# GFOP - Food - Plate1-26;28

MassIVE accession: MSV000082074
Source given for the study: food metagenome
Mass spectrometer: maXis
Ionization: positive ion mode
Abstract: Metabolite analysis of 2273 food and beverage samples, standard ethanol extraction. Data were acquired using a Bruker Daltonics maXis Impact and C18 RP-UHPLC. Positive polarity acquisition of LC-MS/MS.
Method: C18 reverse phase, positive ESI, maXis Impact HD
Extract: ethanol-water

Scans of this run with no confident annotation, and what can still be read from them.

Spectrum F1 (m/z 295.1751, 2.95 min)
mz[73.0161]=21;mz[73.0295]=22;mz[87.0447]=42 [C4H7O2+];mz[89.0607]=341 [C4H9O2+];mz[99.0427]=33;mz[101.0608]=589 [C5H9O2+];mz[107.0726]=26;mz[133.0853]=241;
mz[134.0907]=22;mz[145.0859]=999 [C7H13O3+];mz[146.0910]=49;mz[151.0996]=26;mz[177.1111]=50;mz[195.1256]=34;mz[295.1714]=23
What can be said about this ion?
Tentatively CCOC(=O)CCOCCOCCOCCOCCO or a related isomer (C13H26O7, [M+H]+).
Possible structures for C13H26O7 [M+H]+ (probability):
- CCOC(=O)CCOCCOCCOCCOCCO 0.42
- not listed 0.58

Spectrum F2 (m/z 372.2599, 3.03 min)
mz[89.0611]=501 [C4H9O2+];mz[107.0697]=47 [C4H11O3+];mz[133.0864]=999;mz[134.0882]=43;mz[149.0441]=42 [C5H9O5+];mz[175.0557]=36;mz[177.1122]=300;mz[193.0674]=97;
mz[195.0568]=38;mz[195.1227]=59 [C8H19O5+];mz[221.1385]=38;mz[239.1470]=80;mz[283.1799]=62;mz[327.1996]=357;mz[328.2042]=80;mz[351.1643]=41
Annotation?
C16H38NO8+; most likely C16H34O8 as [M+NH4]+. No structure assigned. Likely class: Organooxygen compounds.
Possible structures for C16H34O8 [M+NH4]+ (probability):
- CCOCCOCCOCCOCCOCCOCCOCCO 0.30
- CCC(O)COCCOCCOCCOCCOCCOCCO 0.05
- not listed 0.65

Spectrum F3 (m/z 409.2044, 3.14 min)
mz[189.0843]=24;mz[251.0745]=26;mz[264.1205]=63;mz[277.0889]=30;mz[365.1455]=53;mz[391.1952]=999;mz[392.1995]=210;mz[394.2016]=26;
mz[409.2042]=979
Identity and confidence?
Losses from the precursor: H2O to 391.1952. Candidate ion formulas, none certain: C23H26FN4O2+ (79% of fragment height); C20H27F2N4O3+ (76% of fragment height). The first would be C23H25FN4O2 as [M+H]+. If C23H26FN4O2+: assigned ions: 391.1952 C23H24FN4O+, 264.1205 C18H15FN+. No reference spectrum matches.

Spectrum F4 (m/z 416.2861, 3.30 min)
mz[89.0607]=450 [C4H9O2+];mz[107.0714]=27;mz[133.0866]=999;mz[134.0892]=73;mz[175.0954]=23;mz[177.1121]=434;mz[193.0643]=97;mz[195.0591]=30;
mz[221.1377]=87 [C10H21O5+];mz[230.1647]=24;mz[239.1506]=27;mz[267.1675]=20;mz[283.1739]=49;mz[327.2011]=83 [C14H31O8+];mz[371.2286]=519 [C16H35O9+];mz[372.2310]=70;
mz[395.1843]=28;mz[416.2839]=129 [C18H42NO9+ precursor]
Which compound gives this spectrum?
C18H42NO9+; most likely C18H38O9 as [M+NH4]+. No structure assigned. Likely class: Organooxygen compounds.
Possible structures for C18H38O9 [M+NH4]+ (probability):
- 3,6,9,12,15,18,21,24-octaoxahexacosan-1-ol, CCOCCOCCOCCOCCOCCOCCOCCOCCO 0.41
- not listed 0.59

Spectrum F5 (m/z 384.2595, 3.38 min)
mz[87.0472]=122;mz[89.0606]=999 [C4H9O2+];mz[101.0614]=80;mz[114.0900]=61;mz[133.0857]=936;mz[136.0760]=56;mz[145.0859]=680 [C7H13O3+];mz[177.1115]=261;
mz[213.0750]=113;mz[239.1545]=55;mz[339.1977]=389;mz[371.2262]=122;mz[384.2549]=253
What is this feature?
C17H38NO8+; most likely C17H34O8 as [M+NH4]+. No structure assigned.
Possible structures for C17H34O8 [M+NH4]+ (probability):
- C=CCOCCOCCOCCOCCOCCOCCOCCO 0.11
- C=C(C)OCCOCCOCCOCCOCCOCCOCCO 0.06
- not listed 0.83

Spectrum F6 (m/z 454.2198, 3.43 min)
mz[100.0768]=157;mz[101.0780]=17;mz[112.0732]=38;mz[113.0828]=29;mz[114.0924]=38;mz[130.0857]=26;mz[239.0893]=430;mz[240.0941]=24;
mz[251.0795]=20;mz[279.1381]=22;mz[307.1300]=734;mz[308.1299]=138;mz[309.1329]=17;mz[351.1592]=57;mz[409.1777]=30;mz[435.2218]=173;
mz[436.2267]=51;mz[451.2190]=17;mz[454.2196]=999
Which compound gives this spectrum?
Small ions: 114.0924 C6H12NO+, 100.0768 C5H10NO+. Formula: undetermined. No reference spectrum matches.

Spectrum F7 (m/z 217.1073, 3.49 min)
mz[83.0511]=374;mz[84.0522]=22;mz[89.0248]=26;mz[99.0463]=82;mz[101.0603]=159 [C5H9O2+];mz[111.0450]=664 [C6H7O2+];mz[112.0479]=56;mz[113.0602]=225 [C6H9O2+];
mz[127.0577]=37;mz[127.0764]=175 [C7H11O2+];mz[129.0564]=69;mz[137.0586]=28;mz[155.0708]=999 [C8H11O3+];mz[156.0736]=73;mz[173.0815]=525 [C8H13O4+];mz[174.0856]=24;
mz[217.1070]=64 [C10H17O5+ precursor]
Identity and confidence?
Tentatively Lactone G (AA-DEG), O=C1CCCCC(=O)OCCOCCO1 (C10H16O5, [M+H]+).
Possible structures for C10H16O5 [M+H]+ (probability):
- Lactone G (AA-DEG), O=C1CCCCC(=O)OCCOCCO1 0.61
- not listed 0.39

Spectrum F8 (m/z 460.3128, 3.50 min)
mz[87.0456]=33;mz[89.0609]=489 [C4H9O2+];mz[131.0690]=44;mz[133.0864]=999;mz[134.0888]=82;mz[175.0974]=35;mz[177.1128]=492;mz[178.1142]=57;
mz[193.0658]=90;mz[221.1381]=105 [C10H21O5+];mz[239.1534]=35;mz[263.1060]=24;mz[283.1758]=62 [C12H27O7+];mz[327.2029]=56 [C14H31O8+];mz[371.2271]=76 [C16H35O9+];mz[415.2544]=461 [C18H39O10+];
mz[416.2561]=132;mz[417.2592]=33;mz[421.1757]=60;mz[422.1804]=24;mz[439.2173]=32;mz[460.3129]=230 [C20H46NO10+ precursor]
Annotation?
Tentatively PEG-10EO, CCOCCOCCOCCOCCOCCOCCOCCOCCOCCO (C20H42O10, [M+NH4]+). Likely class: Organooxygen compounds.
Possible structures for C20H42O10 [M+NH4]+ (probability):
- PEG-10EO, CCOCCOCCOCCOCCOCCOCCOCCOCCOCCO 0.53
- not listed 0.47

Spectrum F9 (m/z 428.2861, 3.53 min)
mz[87.0449]=52 [C4H7O2+];mz[89.0609]=783 [C4H9O2+];mz[100.0763]=51;mz[101.0608]=71 [C5H9O2+];mz[103.0401]=57 [C4H7O3+];mz[107.0720]=43;mz[133.0869]=999;mz[145.0860]=303 [C7H13O3+];
mz[147.0415]=47;mz[160.0435]=54;mz[177.1128]=408;mz[189.1143]=47;mz[195.1213]=32;mz[239.1497]=35;mz[279.1328]=131;mz[283.1754]=49 [C12H27O7+];
mz[293.0708]=32;mz[371.2259]=45;mz[383.2284]=95 [C17H35O9+];mz[415.2549]=156;mz[426.2225]=127;mz[428.2855]=232 [C19H42NO9+ precursor]
What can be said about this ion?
C19H42NO9+; most likely C19H38O9 as [M+NH4]+. No structure assigned.
Possible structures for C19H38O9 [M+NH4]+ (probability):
- C=CCOCCOCCOCCOCCOCCOCCOCCOCCO 0.32
- CC(C)(C)OC(=O)CCOCCOCCOCCOCCOCCOCCO 0.14
- C=C(C)OCCOCCOCCOCCOCCOCCOCCOCCO 0.08
- OCCOCCOCCOCCOCCOCCOCCOC1CCCCO1 0.04
- COC(=O)CCOCCOCCOCCOCCOCCOCCOC(C)C 0.03
- not listed 0.39

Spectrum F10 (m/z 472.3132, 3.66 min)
mz[87.0452]=48 [C4H7O2+];mz[89.0610]=599 [C4H9O2+];mz[101.0601]=69 [C5H9O2+];mz[131.0705]=33;mz[133.0864]=999;mz[134.0908]=29;mz[145.0863]=303 [C7H13O3+];mz[147.0378]=32;
mz[175.0972]=26;mz[177.1123]=301;mz[182.0598]=28;mz[189.1114]=42;mz[195.0603]=31;mz[221.1395]=48 [C10H21O5+];mz[257.1026]=40;mz[283.1787]=47;
mz[327.2036]=91 [C14H31O8+];mz[415.2544]=23;mz[427.2542]=172 [C19H39O10+];mz[428.2599]=60;mz[459.2827]=110;mz[472.3125]=343 [C21H46NO10+ precursor]
Best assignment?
C21H46NO10+; most likely C21H42O10 as [M+NH4]+. No structure assigned.
Possible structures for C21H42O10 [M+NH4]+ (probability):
- C=C(C)OCCOCCOCCOCCOCCOCCOCCOCCOCCO (in silico) 0.08
- CC1(C)OCCOCCOCCOCCOCCOCCOCCOCCOCCO1 (in silico) 0.04
- not listed 0.88

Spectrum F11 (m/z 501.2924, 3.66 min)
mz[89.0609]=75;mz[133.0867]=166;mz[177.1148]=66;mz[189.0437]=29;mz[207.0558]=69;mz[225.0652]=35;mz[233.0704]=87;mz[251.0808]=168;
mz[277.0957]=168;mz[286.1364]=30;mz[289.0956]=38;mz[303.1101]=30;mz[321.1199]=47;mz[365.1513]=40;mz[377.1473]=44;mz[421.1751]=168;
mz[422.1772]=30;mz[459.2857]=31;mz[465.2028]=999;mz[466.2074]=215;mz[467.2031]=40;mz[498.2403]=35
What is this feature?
Small ions: 89.0609 C4H9O2+. Formula: undetermined. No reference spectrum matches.

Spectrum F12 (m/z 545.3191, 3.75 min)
mz[87.0454]=56;mz[89.0612]=444;mz[99.0445]=23;mz[101.0610]=80 [C5H9O2+];mz[131.0701]=64 [C6H11O3+];mz[133.0865]=999;mz[134.0910]=45;mz[145.0863]=33;
mz[157.0874]=44 [C8H13O3+];mz[175.0970]=56 [C8H15O4+];mz[177.1132]=407;mz[178.1159]=33;mz[219.1254]=36;mz[221.1391]=48 [C10H21O5+];mz[233.1025]=52 [C10H17O6+];mz[271.1337]=86 [C17H19O3+];
mz[283.1738]=23;mz[292.1356]=26;mz[503.3092]=244 [C22H47O12+];mz[504.3164]=37;mz[542.2701]=202;mz[543.2657]=159
Annotation?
Tentative composition C24H49O13+.
Possible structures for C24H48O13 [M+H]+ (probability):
- O=CCOCCOCCOCCOCCOCCOCCOCCOCCOCCOCCOCCO 0.14
- not listed 0.86

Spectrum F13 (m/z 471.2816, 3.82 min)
mz[87.0451]=28;mz[89.0610]=248 [C4H9O2+];mz[99.0450]=72 [C5H7O2+];mz[101.0608]=225 [C5H9O2+];mz[133.0867]=276;mz[134.0898]=25;mz[145.0865]=999 [C7H13O3+];mz[146.0903]=81;
mz[177.1130]=71;mz[189.1129]=56 [C9H17O4+]
Annotation?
Tentative composition C21H43O11+.

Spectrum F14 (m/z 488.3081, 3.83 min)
mz[87.0451]=25;mz[89.0610]=214 [C4H9O2+];mz[99.0453]=54 [C5H7O2+];mz[101.0607]=180 [C5H9O2+];mz[133.0866]=385;mz[134.0897]=28;mz[145.0865]=999 [C7H13O3+];mz[146.0897]=84;
mz[177.1129]=136;mz[189.1128]=144 [C9H17O4+];mz[221.1402]=25;mz[255.1180]=79;mz[471.2814]=116 [C21H43O11+];mz[472.2853]=27
Which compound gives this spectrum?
Tentatively CCOC(=O)CCOCCOCCOCCOCCOCCOCCOCCOCCO (C21H42O11, [M+NH4]+).
Possible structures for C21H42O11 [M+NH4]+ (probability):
- CCOC(=O)CCOCCOCCOCCOCCOCCOCCOCCOCCO 0.64
- not listed 0.36

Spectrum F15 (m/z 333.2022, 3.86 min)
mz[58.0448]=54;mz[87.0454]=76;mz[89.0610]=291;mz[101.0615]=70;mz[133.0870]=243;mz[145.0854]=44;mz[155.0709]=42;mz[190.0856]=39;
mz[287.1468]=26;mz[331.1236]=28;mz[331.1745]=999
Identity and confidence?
Small ions: 89.0610 C4H9O2+. Commonly read as 89.0610 (polyethylene glycol unit), though other structures fit. Formula: undetermined. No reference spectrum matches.

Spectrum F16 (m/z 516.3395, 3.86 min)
mz[87.0462]=67;mz[89.0608]=553 [C4H9O2+];mz[90.0650]=23;mz[101.0605]=274 [C5H9O2+];mz[107.0711]=24;mz[131.0719]=21;mz[133.0866]=999;mz[134.0876]=26;
mz[145.0861]=715 [C7H13O3+];mz[146.0915]=45;mz[177.1119]=291;mz[189.1118]=65 [C9H17O4+];mz[233.1376]=20
What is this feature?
Tentative composition C23H50NO11+.

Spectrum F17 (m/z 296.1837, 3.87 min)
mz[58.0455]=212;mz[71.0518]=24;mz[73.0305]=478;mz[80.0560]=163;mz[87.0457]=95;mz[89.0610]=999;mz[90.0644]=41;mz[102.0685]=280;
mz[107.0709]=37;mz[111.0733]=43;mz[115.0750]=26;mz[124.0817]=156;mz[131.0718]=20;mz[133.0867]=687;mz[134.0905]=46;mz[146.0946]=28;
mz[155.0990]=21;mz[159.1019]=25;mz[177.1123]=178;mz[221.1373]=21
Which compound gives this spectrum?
Small ions: 89.0610 C4H9O2+. Commonly read as 89.0610 (polyethylene glycol unit), though other structures fit. Formula: undetermined. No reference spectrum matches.

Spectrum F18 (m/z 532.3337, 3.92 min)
mz[89.0609]=205 [C4H9O2+];mz[99.0450]=54 [C5H7O2+];mz[101.0606]=181 [C5H9O2+];mz[133.0864]=452;mz[134.0900]=37;mz[145.0862]=999 [C7H13O3+];mz[146.0897]=85;mz[177.1125]=183;
mz[189.1128]=190 [C9H17O4+];mz[221.1389]=37;mz[233.1389]=21;mz[277.1313]=107 [C15H19NO4+•];mz[515.3074]=156 [C23H47O12+];mz[516.3110]=49;mz[532.3338]=66 [C23H50NO12+ precursor]
Annotation?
Tentatively CCOC(=O)CCOCCOCCOCCOCCOCCOCCOCCOCCOCCO (C23H46O12, [M+NH4]+). Likely class: Carboxylic acids and derivatives.
Possible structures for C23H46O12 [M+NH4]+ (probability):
- CCOC(=O)CCOCCOCCOCCOCCOCCOCCOCCOCCOCCO 0.62
- OCCOCCOCCOCCOCCOCCOCCOCCOCCOCCOCC1CO1 0.06
- not listed 0.32

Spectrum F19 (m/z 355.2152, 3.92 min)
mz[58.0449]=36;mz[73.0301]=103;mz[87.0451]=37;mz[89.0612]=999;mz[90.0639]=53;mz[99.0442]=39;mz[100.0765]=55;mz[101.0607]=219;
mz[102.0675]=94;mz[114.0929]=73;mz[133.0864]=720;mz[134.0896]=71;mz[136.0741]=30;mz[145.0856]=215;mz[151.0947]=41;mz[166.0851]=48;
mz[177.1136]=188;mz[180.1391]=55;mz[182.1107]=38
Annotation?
Small ions: 101.0607 C5H9O2+, 100.0765 C5H10NO+. Formula: undetermined. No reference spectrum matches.

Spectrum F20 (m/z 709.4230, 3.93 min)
mz[87.0444]=46 [C4H7O2+];mz[89.0607]=517 [C4H9O2+];mz[90.0637]=34;mz[101.0594]=94 [C5H9O2+];mz[107.0716]=46 [C4H11O3+];mz[127.0769]=38;mz[131.0699]=85 [C6H11O3+];mz[133.0864]=999;
mz[134.0915]=85;mz[145.0852]=107;mz[171.1013]=44 [C9H15O3+];mz[175.0985]=68;mz[177.1124]=379;mz[178.1129]=44;mz[189.1116]=30;mz[221.1380]=64 [C10H21O5+];
mz[277.0964]=37;mz[327.2062]=33;mz[629.2977]=39;mz[673.3354]=290;mz[674.3346]=95;mz[709.4259]=38 [C31H65O17+ precursor]
Best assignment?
C31H65O17+; most likely C31H64O17 as [M+H]+. No structure assigned.

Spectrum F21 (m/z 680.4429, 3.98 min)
mz[87.0456]=38;mz[89.0609]=318 [C4H9O2+];mz[90.0632]=22;mz[131.0705]=70 [C6H11O3+];mz[133.0863]=927;mz[134.0895]=76;mz[175.0967]=68 [C8H15O4+];mz[177.1123]=478;
mz[178.1156]=39;mz[219.1228]=36;mz[221.1382]=115 [C10H21O5+];mz[265.1651]=52 [C12H25O6+];mz[309.1904]=39 [C14H29O7+];mz[353.2170]=32;mz[397.2436]=22;mz[591.3551]=22;
mz[635.3848]=324 [C28H59O15+];mz[636.3881]=110;mz[637.3926]=22;mz[680.4434]=999 [C30H66NO15+ precursor]
Annotation?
Tentatively OCCOCCOCCOCCOCCOCCOCCCCOCCOCCOCCOCCOCCOCCOCCO or a related isomer (C30H62O15, [M+NH4]+).
Possible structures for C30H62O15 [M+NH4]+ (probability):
- CCOCCOCCOCCOCCOCCOCCOCCOCCOCCOCCOCCOCCOCCOCCO 0.30
- OCCOCCOCCOCCOCCOCCOCCCCOCCOCCOCCOCCOCCOCCOCCO 0.17
- not listed 0.53

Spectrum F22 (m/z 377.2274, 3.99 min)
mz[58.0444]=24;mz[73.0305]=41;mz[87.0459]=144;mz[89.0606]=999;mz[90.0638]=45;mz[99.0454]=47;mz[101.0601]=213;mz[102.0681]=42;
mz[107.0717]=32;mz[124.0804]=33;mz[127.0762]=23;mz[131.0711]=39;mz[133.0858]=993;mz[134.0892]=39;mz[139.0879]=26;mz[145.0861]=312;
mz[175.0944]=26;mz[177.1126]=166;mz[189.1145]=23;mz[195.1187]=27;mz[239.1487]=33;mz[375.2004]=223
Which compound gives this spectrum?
Small ions: 89.0606 C4H9O2+. Commonly read as 89.0606 (polyethylene glycol unit), though other structures fit. Candidate ion formulas, none certain: C17H33N2O7+ (68% of fragment height). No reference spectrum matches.
